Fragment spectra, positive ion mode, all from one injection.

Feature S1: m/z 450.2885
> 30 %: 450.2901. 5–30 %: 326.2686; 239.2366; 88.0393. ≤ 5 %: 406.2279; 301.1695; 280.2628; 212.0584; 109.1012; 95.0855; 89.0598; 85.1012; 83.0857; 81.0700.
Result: Ion C22H44NO6S+, likely [M+H]+ of C22H43NO6S; structure open. (p = 0.70). Elutes at 5.0 min.

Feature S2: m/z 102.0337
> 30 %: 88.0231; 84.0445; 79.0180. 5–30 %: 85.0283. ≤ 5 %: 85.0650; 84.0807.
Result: Unassigned. Elutes at 5.1 min.

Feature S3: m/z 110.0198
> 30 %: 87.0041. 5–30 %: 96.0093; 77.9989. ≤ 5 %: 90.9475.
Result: Reads as magnesium adduct ion (MgC2H4N3O+). (p = 0.92). Elutes at 5.1 min.

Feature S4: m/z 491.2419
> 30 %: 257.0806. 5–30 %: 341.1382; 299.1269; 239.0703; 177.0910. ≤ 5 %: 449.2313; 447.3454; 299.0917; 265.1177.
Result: Ion C30H35O6+, likely [M+H]+ of C30H34O6; structure open. (p = 0.76). Elutes at 5.1 min.

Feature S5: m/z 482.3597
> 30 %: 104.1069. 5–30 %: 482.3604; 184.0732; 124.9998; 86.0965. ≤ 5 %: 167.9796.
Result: Probably LPC O-16:0, C24H52NO6P, as [M+H]+. (p = 0.84). Elutes at 5.2 min.

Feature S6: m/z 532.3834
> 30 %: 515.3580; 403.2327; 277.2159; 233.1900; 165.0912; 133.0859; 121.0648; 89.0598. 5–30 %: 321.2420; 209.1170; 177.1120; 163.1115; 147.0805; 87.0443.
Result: Precursor loses NH3 to 515.3580. Likely CC(C)(C)CC(C)(C)c1ccc(OCCOCCOCCOCCOCCOCCOCCO)cc1 (C28H50O8, [M+NH4]+). Class: Benzene and substituted derivatives. (p = 0.74). Elutes at 5.2 min.
Candidates for C28H50O8 [M+NH4]+, with the chance of each: CC(C)(C)CC(C)(C)c1ccc(OCCOCCOCCOCCOCCOCCOCCO)cc1: 74% | none of these: 26%

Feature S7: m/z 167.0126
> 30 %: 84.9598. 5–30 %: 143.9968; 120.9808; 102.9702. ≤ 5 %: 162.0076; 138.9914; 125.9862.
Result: Reads as inorganic or metal-containing ion. (p = 0.80). Elutes at 5.3 min.

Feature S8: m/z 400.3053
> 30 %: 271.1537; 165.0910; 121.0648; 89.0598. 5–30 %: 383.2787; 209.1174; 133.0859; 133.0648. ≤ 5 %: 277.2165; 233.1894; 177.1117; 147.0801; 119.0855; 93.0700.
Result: Precursor loses NH3 to 383.2787. Likely Triton X-45(n=4), CC(C)(C)CC(C)(C)c1ccc(OCCOCCOCCOCCO)cc1 (C22H38O5, [M+NH4]+). Class: Benzene and substituted derivatives. (p = 0.79). Elutes at 5.3 min.
Candidates for C22H38O5 [M+NH4]+, with the chance of each: Triton X-45(n=4), CC(C)(C)CC(C)(C)c1ccc(OCCOCCOCCOCCO)cc1: 79% | none of these: 21%

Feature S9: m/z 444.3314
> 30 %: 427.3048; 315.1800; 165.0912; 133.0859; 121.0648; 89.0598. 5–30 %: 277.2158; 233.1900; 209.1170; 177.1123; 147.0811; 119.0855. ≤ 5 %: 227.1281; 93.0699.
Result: Precursor loses NH3 to 427.3048. Likely CC(C)(C)CC(C)(C)c1ccc(OCCOCCOCCOCCOCCO)cc1 (C24H42O6, [M+NH4]+). Class: Benzene and substituted derivatives. (p = 0.76). Elutes at 5.3 min.
Candidates for C24H42O6 [M+NH4]+, with the chance of each: CC(C)(C)CC(C)(C)c1ccc(OCCOCCOCCOCCOCCO)cc1: 76% | none of these: 24%

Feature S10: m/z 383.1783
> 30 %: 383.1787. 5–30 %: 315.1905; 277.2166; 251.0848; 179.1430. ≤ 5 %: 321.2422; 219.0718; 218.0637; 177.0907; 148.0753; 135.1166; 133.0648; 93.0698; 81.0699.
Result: Best ion formula, uncertain: C22H27N2O2S+. (p = 0.53). Elutes at 5.3 min.

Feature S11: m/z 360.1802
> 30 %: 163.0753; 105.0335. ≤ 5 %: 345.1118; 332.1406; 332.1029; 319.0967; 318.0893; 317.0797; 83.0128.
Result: Best ion formula, uncertain: C20H26NO5+. (p = 0.87). Elutes at 5.3 min.

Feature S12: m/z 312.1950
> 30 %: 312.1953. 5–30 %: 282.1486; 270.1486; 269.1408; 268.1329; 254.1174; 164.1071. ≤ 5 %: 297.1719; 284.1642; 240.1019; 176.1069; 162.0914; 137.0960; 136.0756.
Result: Precursor loses C2H4 to 284.1642, C3H6 to 270.1486. [M+H]+ of C20H25NO2; a weak lead is CC1=CC(=O)C(C(C)C)=CC1=Nc1cc(C(C)C)c(O)cc1C or something close to it. (p = 0.51). Elutes at 5.4 min.
Candidates for C20H25NO2 [M+H]+, with the chance of each: CC1=CC(=O)C(C(C)C)=CC1=Nc1cc(C(C)C)c(O)cc1C: 41% | none of these: 59%

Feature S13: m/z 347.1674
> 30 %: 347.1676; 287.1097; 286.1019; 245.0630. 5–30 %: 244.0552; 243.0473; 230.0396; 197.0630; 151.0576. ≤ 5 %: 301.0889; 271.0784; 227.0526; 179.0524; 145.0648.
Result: Tentative formulas, best first: C20H27O3S+, score 0.39. Elutes at 5.5 min.

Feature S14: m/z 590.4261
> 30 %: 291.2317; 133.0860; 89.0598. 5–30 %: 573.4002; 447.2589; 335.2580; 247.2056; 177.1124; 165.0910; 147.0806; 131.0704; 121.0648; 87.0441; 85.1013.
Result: Precursor loses NH3 to 573.4002. [M+NH4]+ of C31H56O9; a weak lead is CCCCCCCCCc1ccc(OCCOCCOCCOCCOCCOCCOCCOCCO)cc1 or something close to it. Class: Phenol ethers. (p = 0.52). Elutes at 5.6 min.
Candidates for C31H56O9 [M+NH4]+, with the chance of each: CCCCCCCCCc1ccc(OCCOCCOCCOCCOCCOCCOCCOCCO)cc1: 30% | CCCCCCC(C)(C)c1ccc(OCCOCCOCCOCCOCCOCCOCCOCCO)cc1: 20% | none of these: 50%

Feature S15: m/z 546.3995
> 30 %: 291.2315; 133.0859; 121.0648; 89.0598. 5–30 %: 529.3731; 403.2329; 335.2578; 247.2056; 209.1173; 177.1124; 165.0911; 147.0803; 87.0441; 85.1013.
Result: Precursor loses NH3 to 529.3731. [M+NH4]+ of C29H52O8; a weak lead is CCCCCCCCCc1ccc(OCCOCCOCCOCCOCCOCCOCCO)cc1 or something close to it. Class: Benzene and substituted derivatives. (p = 0.52). Elutes at 5.6 min.
Candidates for C29H52O8 [M+NH4]+, with the chance of each: CCCCCCCCCc1ccc(OCCOCCOCCOCCOCCOCCOCCO)cc1: 22% | CCCCCCC(C)(C)c1ccc(OCCOCCOCCOCCOCCOCCOCCO)cc1: 18% | none of these: 60%

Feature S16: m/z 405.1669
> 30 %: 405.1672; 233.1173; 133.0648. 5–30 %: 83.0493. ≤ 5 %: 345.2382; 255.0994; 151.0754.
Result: Best ion formula, uncertain: C23H26NaO5+. A better scan would help confirm this. (p = 0.70). Elutes at 5.6 min.
Candidates for C23H26O5 [M+Na]+, with the chance of each: COc1ccc(C2CC(=O)c3c(OC)cc(OC)c(CC=C(C)C)c3O2)cc1: 13% | none of these: 87%

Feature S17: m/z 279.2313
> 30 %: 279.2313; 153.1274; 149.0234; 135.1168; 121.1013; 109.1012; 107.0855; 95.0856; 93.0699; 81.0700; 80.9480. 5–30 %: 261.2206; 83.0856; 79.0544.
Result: Precursor loses H2O to 261.2206. Ion formula C18H31O2+; adduct and structure open. (p = 1.00). Elutes at 5.6 min.

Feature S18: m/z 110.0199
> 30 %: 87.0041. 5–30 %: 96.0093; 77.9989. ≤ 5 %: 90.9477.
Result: Reads as magnesium adduct ion (MgC2H4N3O+). (p = 0.92). Elutes at 5.6 min.

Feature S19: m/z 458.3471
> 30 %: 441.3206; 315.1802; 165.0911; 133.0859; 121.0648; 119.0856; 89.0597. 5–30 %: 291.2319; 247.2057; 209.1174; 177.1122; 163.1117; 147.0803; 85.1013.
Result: Precursor loses NH3 to 441.3206. [M+NH4]+ of C25H44O6; a weak lead is CCCCCCCCCc1ccc(OCCOCCOCCOCCOCCO)cc1 or something close to it. Class: Benzene and substituted derivatives. (p = 0.51). Elutes at 5.6 min.
Candidates for C25H44O6 [M+NH4]+, with the chance of each: CCCCCCC(C)(C)c1ccc(OCCOCCOCCOCCOCCO)cc1: 28% | CCCCCCCCCc1ccc(OCCOCCOCCOCCOCCO)cc1: 14% | none of these: 58%

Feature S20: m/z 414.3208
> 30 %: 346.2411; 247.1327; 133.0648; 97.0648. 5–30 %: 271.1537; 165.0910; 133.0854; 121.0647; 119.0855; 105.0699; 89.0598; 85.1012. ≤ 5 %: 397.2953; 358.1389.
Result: Ion C23H44NO5+, likely [M+NH4]+ of C23H40O5; structure open. Class: Phenol ethers. (p = 0.99). Elutes at 5.6 min.
Candidates for C23H40O5 [M+NH4]+, with the chance of each: nonoxynol 4, CCCCCCCCCc1ccc(OCCOCCOCCOCCO)cc1: 28% | CCCCCCC(C)(C)c1ccc(OCCOCCOCCOCCO)cc1: 24% | none of these: 48%

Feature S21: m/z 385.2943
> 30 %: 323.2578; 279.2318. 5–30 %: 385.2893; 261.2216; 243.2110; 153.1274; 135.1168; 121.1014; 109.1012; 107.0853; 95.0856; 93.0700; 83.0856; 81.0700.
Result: Ion C22H41O5+, likely [M+H]+ of C22H40O5; structure open. (p = 0.76). Elutes at 5.6 min.
Candidates for C22H40O5 [M+H]+, with the chance of each: CCCCCCCC=CC(=O)CCCCCCCC(=O)OCCOCCO (in silico): 9% | CCCCCC=CCC1OC1CCCCCCCC(=O)OCCOCCO (in silico): 4% | none of these: 87%

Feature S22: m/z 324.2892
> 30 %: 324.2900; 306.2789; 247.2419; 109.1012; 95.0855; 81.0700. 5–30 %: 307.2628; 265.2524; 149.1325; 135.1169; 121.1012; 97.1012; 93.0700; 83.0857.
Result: Precursor loses NH3 to 307.2628, H2O to 306.2789. Ion C20H38NO2+, likely [M+H]+ of C20H37NO2; structure open. (p = 0.94). Elutes at 5.7 min.

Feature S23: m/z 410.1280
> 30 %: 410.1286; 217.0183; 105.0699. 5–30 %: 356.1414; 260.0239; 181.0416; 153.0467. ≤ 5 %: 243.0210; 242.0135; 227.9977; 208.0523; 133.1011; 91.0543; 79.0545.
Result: Ion C21H26Cl2NO3+, likely [M+H]+ of C21H25Cl2NO3; structure open. (p = 0.87). Elutes at 5.7 min.

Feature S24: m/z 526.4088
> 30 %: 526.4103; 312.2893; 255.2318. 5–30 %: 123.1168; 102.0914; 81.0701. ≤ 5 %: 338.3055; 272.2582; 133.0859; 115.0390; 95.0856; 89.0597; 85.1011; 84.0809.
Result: By mass alone: 123.1168 C9H15+, 102.0914 C5H12NO+, 81.0701 C6H9+. Tentative formulas, best first: C30H56NO6+, score 0.89. Elutes at 5.7 min.

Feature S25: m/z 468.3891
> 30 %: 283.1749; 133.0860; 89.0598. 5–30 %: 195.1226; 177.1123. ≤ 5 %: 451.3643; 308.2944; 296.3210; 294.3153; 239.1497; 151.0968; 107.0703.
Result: Ion C24H54NO7+, likely [M+NH4]+ of C24H50O7; structure open. Class: Organooxygen compounds. (p = 0.84). Elutes at 5.7 min.
Candidates for C24H50O7 [M+NH4]+, with the chance of each: Hexaethylene glycol monododecyl ether, CCCCCCCCCCCCOCCOCCOCCOCCOCCOCCO: 38% | CCCCCCCCCCC(C)OCCOCCOCCOCCOCCOCCO (in silico): 5% | none of these: 57%

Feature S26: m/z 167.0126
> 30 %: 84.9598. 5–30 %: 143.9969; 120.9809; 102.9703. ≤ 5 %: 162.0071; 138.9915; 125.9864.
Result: Reads as inorganic or metal-containing ion. (p = 0.80). Elutes at 5.7 min.

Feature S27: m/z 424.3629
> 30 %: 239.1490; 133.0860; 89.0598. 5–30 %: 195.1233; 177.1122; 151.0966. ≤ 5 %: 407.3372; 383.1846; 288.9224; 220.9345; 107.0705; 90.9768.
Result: Likely Laureth-5, CCCCCCCCCCCCOCCOCCOCCOCCOCCO or a close isomer (C22H46O6, [M+NH4]+). (p = 0.78). Elutes at 5.7 min.
Candidates for C22H46O6 [M+NH4]+, with the chance of each: Laureth-5, CCCCCCCCCCCCOCCOCCOCCOCCOCCO: 49% | CCCCCCCCCCC(C)OCCOCCOCCOCCOCCO: 17% | CCCCCCCCCC(CC)OCCOCCOCCOCCOCCO: 9% | CCCCCCCC(CCCC)OCCOCCOCCOCCOCCO: 4% | none of these: 21%

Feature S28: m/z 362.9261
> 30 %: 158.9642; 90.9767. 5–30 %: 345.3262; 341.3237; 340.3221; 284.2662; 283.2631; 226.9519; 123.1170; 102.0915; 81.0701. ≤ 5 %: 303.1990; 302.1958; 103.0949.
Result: Reads as salt cluster ion (C5H5O10Na6+). A better scan would help confirm this. (p = 0.92). Elutes at 5.8 min.

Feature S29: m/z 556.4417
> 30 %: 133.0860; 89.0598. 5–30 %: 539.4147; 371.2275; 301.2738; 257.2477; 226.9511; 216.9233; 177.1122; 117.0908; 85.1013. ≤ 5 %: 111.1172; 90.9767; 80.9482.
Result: Precursor loses NH3 to 539.4147. [M+NH4]+ of C28H58O9; a weak lead is Octaethylene glycol monododecyl ether, CCCCCCCCCCCCOCCOCCOCCOCCOCCOCCOCCOCCO or something close to it. (p = 0.58). Elutes at 5.8 min.
Candidates for C28H58O9 [M+NH4]+, with the chance of each: Octaethylene glycol monododecyl ether, CCCCCCCCCCCCOCCOCCOCCOCCOCCOCCOCCOCCO: 58% | none of these: 42%

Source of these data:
Organism: Homo sapiens
Acquired on: Q Exactive
Preparation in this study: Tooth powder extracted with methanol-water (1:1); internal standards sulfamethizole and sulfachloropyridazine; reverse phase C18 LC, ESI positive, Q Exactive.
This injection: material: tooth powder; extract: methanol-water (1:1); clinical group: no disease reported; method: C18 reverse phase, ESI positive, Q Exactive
Study: phase2 1000 teeth
MassIVE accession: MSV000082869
